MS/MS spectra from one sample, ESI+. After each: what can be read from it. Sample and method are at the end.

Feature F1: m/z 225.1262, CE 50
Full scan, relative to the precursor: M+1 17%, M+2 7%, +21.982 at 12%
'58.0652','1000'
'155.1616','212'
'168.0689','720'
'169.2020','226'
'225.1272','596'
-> Tentative composition C8H21N2O3S+. Confidence 0.62. Elutes at 11.8 min.
Peak assignments: m/z 225.1272 precursor; m/z 168.0689 C5H14NO3S+ (C3H7N lost); m/z 58.0652 C3H8N+ (C5H13NO3S lost)

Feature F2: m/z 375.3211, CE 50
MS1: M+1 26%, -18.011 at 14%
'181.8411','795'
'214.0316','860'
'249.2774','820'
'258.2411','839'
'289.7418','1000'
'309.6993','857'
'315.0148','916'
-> Tentative composition C20H43N2O4+. This scan alone may not settle the call. Some main peaks are unassigned, so the spectrum may be mixed. Elutes at 11.8 min.

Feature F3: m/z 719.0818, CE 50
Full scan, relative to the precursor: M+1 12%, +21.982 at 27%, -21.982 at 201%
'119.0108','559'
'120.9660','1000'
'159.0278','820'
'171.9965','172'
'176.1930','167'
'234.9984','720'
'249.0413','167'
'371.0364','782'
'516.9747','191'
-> The ion is C20H26N8NaO16P2+. Likely class: Purine nucleotides. Confidence 0.98. Elutes at 11.8 min.

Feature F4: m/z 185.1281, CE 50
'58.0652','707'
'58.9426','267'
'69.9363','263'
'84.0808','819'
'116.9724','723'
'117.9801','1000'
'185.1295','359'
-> Likely multiply charged ion. Another ion of the same compound would help confirm this. Confidence 0.90. The spectrum may be mixed. Elutes at 11.9 min.

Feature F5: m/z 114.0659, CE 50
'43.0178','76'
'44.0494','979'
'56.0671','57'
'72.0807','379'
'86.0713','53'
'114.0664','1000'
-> [M+H]+ of C4H7N3O, probably Creatinine, CN1CC(=O)NC1=N. Likely class: Carboxylic acids and derivatives. Confidence 0.87. Elutes at 11.8 min.
Candidates for C4H7N3O [M+H]+, with the chance of each: Creatinine, CN1CC(=O)NC1=N, p=0.87; something else, p=0.13
Peak assignments: m/z 114.0664 precursor; m/z 86.0713 C3H8N3+ (CO lost); m/z 44.0494 C2H6N+ (C2H2N2O lost); m/z 43.0178 C2H3O+ (C2H5N3 lost)

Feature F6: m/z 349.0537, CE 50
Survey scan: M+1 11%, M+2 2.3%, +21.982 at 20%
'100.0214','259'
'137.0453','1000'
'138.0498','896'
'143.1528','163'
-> [M+H]+ of C10H13N4O8P; probably Inosine-5'-monophosphate, O=c1nc[nH]c2c1ncn2C1OC(COP(=O)(O)O)C(O)C1O or a near isomer. Confidence 0.70. Elutes at 11.8 min.
Candidates for C10H13N4O8P [M+H]+, with the chance of each: Inosine-5'-monophosphate, O=c1nc[nH]c2c1ncn2C1OC(COP(=O)(O)O)C(O)C1O, p=0.30; Inosine 2'-phosphate, O=c1nc[nH]c2c1ncn2C1OC(CO)C(O)C1OP(=O)(O)O, p=0.05; inosine 3'-monophosphate, O=P(O)(O)OC1C(CO)OC(n2cnc3c(O)ncnc32)C1O, p=0.03; O=P(O)(O)OCC1OC(Oc2ncnc3nc[nH]c23)C(O)C1O, p=0.03; something else, p=0.59

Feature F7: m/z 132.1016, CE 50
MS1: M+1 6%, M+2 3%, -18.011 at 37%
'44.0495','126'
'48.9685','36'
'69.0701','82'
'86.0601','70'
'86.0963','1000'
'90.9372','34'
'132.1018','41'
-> [M+H]+ of C6H13NO2; probably Leucine, CC(C)CC(N)C(=O)O or a near isomer. Likely class: Carboxylic acids and derivatives. Confidence 0.82. Elutes at 11.8 min.
Candidates for C6H13NO2 [M+H]+, with the chance of each: Leucine, CC(C)CC(N)C(=O)O, p=0.82; something else, p=0.18
Peak assignments: m/z 132.1018 precursor; m/z 86.0963 C5H12N+ (CH2O2 lost); m/z 86.0601 C4H8NO+ (C2H6O lost); m/z 69.0701 C5H9+ (CH5NO2 lost); m/z 44.0495 C2H6N+ (C4H8O2 lost)

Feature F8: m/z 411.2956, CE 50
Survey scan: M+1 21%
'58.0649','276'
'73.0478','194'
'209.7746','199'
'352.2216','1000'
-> The ion is C21H39N4O4+. This scan alone may not settle the call. Elutes at 11.8 min.

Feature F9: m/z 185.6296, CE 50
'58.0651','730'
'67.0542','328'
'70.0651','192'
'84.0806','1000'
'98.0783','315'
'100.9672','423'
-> No confident formula. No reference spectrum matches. The spectrum may be mixed. Elutes at 11.8 min.

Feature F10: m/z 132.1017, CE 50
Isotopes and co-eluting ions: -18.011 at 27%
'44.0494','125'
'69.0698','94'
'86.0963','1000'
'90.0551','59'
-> [M+H]+ of C6H13NO2; probably Leucine, CC(C)CC(N)C(=O)O or a near isomer. Likely class: Carboxylic acids and derivatives. Confidence 0.82. Elutes at 11.9 min.
Candidates for C6H13NO2 [M+H]+, with the chance of each: Leucine, CC(C)CC(N)C(=O)O, p=0.82; something else, p=0.18
Peak assignments: m/z 90.0551 C3H8NO2+ (C3H6 lost); m/z 86.0963 C5H12N+ (CH2O2 lost); m/z 69.0698 C5H9+ (CH5NO2 lost); m/z 44.0494 C2H6N+ (C4H8O2 lost)

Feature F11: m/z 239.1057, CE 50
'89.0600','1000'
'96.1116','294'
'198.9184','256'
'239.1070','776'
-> Tentative composition C8H19N2O4S+. Confidence 0.60. The spectrum may be mixed. Elutes at 11.8 min.
Peak assignments: m/z 239.1070 precursor; m/z 89.0600 C4H9O2+ (C4H10N2O2S lost)

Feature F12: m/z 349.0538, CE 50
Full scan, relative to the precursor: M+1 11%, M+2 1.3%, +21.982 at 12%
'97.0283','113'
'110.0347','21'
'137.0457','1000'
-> [M+H]+ of C10H13N4O8P, probably Inosine-5'-monophosphate, O=c1nc[nH]c2c1ncn2C1OC(COP(=O)(O)O)C(O)C1O. Confidence 0.88. Elutes at 11.8 min.
Candidates for C10H13N4O8P [M+H]+, with the chance of each: Inosine-5'-monophosphate, O=c1nc[nH]c2c1ncn2C1OC(COP(=O)(O)O)C(O)C1O, p=0.88; something else, p=0.12
Peak assignments: m/z 137.0457 C5H5N4O+ (*n1cnc2c(=O)nc[nH]c21); m/z 97.0283 C5H5O2+

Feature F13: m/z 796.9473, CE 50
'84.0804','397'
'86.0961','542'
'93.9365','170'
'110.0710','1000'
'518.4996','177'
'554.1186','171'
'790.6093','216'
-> Small ions: 110.0710 C5H8N3+, 86.0961 C5H12N+, 84.0804 C5H10N+. No confident formula. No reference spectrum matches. The spectrum may be mixed. Elutes at 11.8 min.

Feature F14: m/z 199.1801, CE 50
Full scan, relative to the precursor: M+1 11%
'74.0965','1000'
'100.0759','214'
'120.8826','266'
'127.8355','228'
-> Likely formula C11H22N2O ([M+H]+, ion C11H23N2O+). Likely class: Organic carbonic acids and derivatives. Confidence 0.79. Elutes at 11.8 min.
Candidates for C11H22N2O [M+H]+, with the chance of each: 3-cyclohexyl-1,1-diethylurea, CCN(CC)C(=O)NC1CCCCC1, p=0.37; something else, p=0.63
Peak assignments: m/z 100.0759 C5H10NO+ (C6H13N lost); m/z 74.0965 C4H12N+ (C7H11NO lost)

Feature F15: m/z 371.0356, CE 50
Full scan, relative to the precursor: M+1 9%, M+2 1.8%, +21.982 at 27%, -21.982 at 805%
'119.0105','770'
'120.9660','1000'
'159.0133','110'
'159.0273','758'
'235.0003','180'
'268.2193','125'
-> [M+Na]+ of C10H13N4O8P, probably Inosine-5'-monophosphate, O=c1nc[nH]c2c1ncn2C1OC(COP(=O)(O)O)C(O)C1O. Likely class: Purine nucleotides. Confidence 0.74. Elutes at 11.8 min.
Candidates for C10H13N4O8P [M+Na]+, with the chance of each: Inosine-5'-monophosphate, O=c1nc[nH]c2c1ncn2C1OC(COP(=O)(O)O)C(O)C1O, p=0.74; something else, p=0.26
Peak assignments: m/z 159.0273 C5H4N4NaO+; m/z 119.0105 C5H4NaO2+

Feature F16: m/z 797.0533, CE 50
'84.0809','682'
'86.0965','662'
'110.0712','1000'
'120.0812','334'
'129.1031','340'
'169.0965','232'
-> Small ions: 169.0965 C8H13N2O2+, 110.0712 C5H8N3+, 86.0965 C5H12N+, 84.0809 C5H10N+. No confident formula. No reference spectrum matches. The spectrum may be mixed. Elutes at 11.8 min.

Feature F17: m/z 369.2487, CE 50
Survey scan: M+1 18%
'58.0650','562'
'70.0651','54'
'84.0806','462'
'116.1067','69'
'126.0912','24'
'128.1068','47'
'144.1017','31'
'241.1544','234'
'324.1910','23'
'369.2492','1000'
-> Tentative composition C18H33N4O4+. Confidence 0.77. Elutes at 11.8 min.
Peak assignments: m/z 369.2492 precursor; m/z 324.1910 C16H26N3O4+ (C2H7N lost); m/z 241.1544 C12H21N2O3+ (C6H12N2O lost); m/z 144.1017 C7H14NO2+; m/z 128.1068 C7H14NO+; m/z 126.0912 C7H12NO+; m/z 116.1067 C6H14NO+; m/z 84.0806 C5H10N+; m/z 70.0651 C4H8N+; m/z 58.0650 C3H8N+

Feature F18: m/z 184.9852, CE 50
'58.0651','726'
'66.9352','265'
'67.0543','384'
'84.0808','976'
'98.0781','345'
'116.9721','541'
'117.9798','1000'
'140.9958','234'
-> Likely inorganic or metal-containing ion. This scan alone may not settle the call. Confidence 0.78. The spectrum may be mixed. Elutes at 11.8 min.

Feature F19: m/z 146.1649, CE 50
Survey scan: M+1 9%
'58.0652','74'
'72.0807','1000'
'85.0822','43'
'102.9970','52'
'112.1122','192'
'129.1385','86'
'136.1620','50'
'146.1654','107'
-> [M+H]+ of C7H19N3, probably spermidine, NCCCCNCCCN. Likely class: Organonitrogen compounds. Confidence 0.90. Elutes at 11.9 min.
Candidates for C7H19N3 [M+H]+, with the chance of each: spermidine, NCCCCNCCCN, p=0.90; something else, p=0.10
Peak assignments: m/z 146.1654 precursor; m/z 129.1385 C7H17N2+ (NH3 lost); m/z 72.0807 C4H10N+ (*CCCCN); m/z 58.0652 C3H8N+ (C4H12N2 lost)

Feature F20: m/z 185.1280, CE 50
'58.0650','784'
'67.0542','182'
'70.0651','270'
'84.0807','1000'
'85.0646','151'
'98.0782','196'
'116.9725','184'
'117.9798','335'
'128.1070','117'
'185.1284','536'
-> Likely multiply charged ion. Another ion of the same compound would help confirm this. Confidence 0.90. Elutes at 11.8 min.

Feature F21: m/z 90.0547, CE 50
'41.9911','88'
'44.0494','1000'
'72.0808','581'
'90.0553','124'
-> Likely formula C3H7NO2 ([M+H]+, ion C3H8NO2+). Confidence 0.83. Elutes at 11.8 min.
Candidates for C3H7NO2 [M+H]+, with the chance of each: Sarcosine, CNCC(=O)O, p=0.14; Alanine, CC(N)C(=O)O, p=0.03; beta-Alanine, NCCC(=O)O, p=0.03; something else, p=0.80
Peak assignments: m/z 90.0553 precursor; m/z 44.0494 C2H6N+ (CH2O2 lost)

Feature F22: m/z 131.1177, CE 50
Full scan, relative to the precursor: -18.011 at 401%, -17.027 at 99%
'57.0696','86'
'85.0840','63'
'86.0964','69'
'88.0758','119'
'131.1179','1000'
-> Likely formula C6H14N2O ([M+H]+, ion C6H15N2O+). Confidence 0.89. Elutes at 11.9 min.
Candidates for C6H14N2O [M+H]+, with the chance of each: N-[(tert-butylamino)methyl]formamide, CC(C)(C)NCNC=O, p=0.10; isoleucinamide, CCC(C)C(N)C(N)=O, p=0.04; CC(C)CC(N)C(N)=O, p=0.04; something else, p=0.82
Peak assignments: m/z 131.1179 precursor; m/z 88.0758 C4H10NO+ (C2H5N lost); m/z 86.0964 C5H12N+ (CH3NO lost); m/z 57.0696 C4H9+ (C2H6N2O lost)

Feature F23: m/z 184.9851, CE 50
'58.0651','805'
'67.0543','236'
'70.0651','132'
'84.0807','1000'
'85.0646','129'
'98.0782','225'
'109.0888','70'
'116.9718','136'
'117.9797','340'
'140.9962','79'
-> Likely inorganic or metal-containing ion. This scan alone may not settle the call. Confidence 0.78. The spectrum may be mixed. Elutes at 11.8 min.

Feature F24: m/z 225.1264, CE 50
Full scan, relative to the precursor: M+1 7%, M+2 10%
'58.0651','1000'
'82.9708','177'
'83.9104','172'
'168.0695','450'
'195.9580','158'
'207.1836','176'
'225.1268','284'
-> The ion is C8H21N2O3S+. Likely class: Organic sulfonic acids and derivatives. This scan alone may not settle the call. Confidence 0.98. Elutes at 11.8 min.
Candidates for C8H21N2O3S [M]+, with the chance of each: 3-aminopropyl-dimethyl-(3-sulfopropyl)azanium, C[N+](C)(CCCN)CCCS(=O)(=O)O, p=0.30; something else, p=0.70
Peak assignments: m/z 225.1268 precursor; m/z 168.0695 C5H14NO3S+ (C3H7N lost); m/z 58.0651 C3H8N+ (C5H13NO3S lost)

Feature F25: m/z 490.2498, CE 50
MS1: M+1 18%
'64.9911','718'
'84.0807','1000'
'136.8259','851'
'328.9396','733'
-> The ion is C20H36N5O9+. This scan alone may not settle the call. Some main peaks are unassigned, so the spectrum may be mixed. Elutes at 11.9 min.

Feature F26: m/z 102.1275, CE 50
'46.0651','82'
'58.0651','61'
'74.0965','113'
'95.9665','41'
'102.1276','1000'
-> [M+H]+ of C6H15N, probably Triethylamine, CCN(CC)CC. Likely class: Organonitrogen compounds. Confidence 0.71. Elutes at 11.8 min.
Candidates for C6H15N [M+H]+, with the chance of each: Triethylamine, CCN(CC)CC, p=0.71; something else, p=0.29
Peak assignments: m/z 102.1276 precursor; m/z 74.0965 C4H12N+ (C2H4 lost); m/z 58.0651 C3H8N+ (C3H8 lost); m/z 46.0651 C2H8N+ (C4H8 lost)

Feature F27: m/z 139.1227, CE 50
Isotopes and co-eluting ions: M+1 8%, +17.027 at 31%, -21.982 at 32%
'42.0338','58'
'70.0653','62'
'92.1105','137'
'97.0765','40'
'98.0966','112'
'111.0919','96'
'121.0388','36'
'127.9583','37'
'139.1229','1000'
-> The ion is C8H15N2+. Confidence 1.00. Elutes at 11.8 min.
Peak assignments: m/z 139.1229 precursor; m/z 111.0919 C6H11N2+ (C2H4 lost); m/z 98.0966 C6H12N+ (C2H3N lost); m/z 97.0765 C5H9N2+ (C3H6 lost); m/z 70.0653 C4H8N+ (C4H7N lost); m/z 42.0338 C2H4N+ (C6H11N lost)

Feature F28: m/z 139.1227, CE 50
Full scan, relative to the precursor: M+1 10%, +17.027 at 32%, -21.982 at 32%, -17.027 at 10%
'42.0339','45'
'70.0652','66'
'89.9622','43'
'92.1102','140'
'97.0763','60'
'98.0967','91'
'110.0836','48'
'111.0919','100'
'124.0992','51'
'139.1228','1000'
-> The ion is C8H15N2+. Confidence 1.00. Elutes at 11.8 min.
Peak assignments: m/z 139.1228 precursor; m/z 111.0919 C6H11N2+ (C2H4 lost); m/z 98.0967 C6H12N+ (C2H3N lost); m/z 97.0763 C5H9N2+ (C3H6 lost); m/z 70.0652 C4H8N+ (C4H7N lost); m/z 42.0339 C2H4N+ (C6H11N lost)

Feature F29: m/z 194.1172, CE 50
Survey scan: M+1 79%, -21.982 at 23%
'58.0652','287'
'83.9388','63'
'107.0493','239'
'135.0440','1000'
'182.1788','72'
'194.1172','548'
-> Losses from the precursor: C3H9N to 135.0440. Small ions: 107.0493 C7H7O+, 58.0652 C3H8N+. No confident formula. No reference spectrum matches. Elutes at 11.8 min.

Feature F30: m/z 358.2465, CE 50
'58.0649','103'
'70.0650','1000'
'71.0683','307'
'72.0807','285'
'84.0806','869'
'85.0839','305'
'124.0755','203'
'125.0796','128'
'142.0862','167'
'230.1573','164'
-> Small ions: 142.0862 C7H12NO2+, 124.0755 C7H10NO+, 84.0806 C5H10N+, 72.0807 C4H10N+, 70.0650 C4H8N+, 58.0649 C3H8N+. No confident formula. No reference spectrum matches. The spectrum may be mixed. Elutes at 11.9 min.

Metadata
Instrument: Thermo Orbitrap Exploris 240
Run type: pooled QC
Sample: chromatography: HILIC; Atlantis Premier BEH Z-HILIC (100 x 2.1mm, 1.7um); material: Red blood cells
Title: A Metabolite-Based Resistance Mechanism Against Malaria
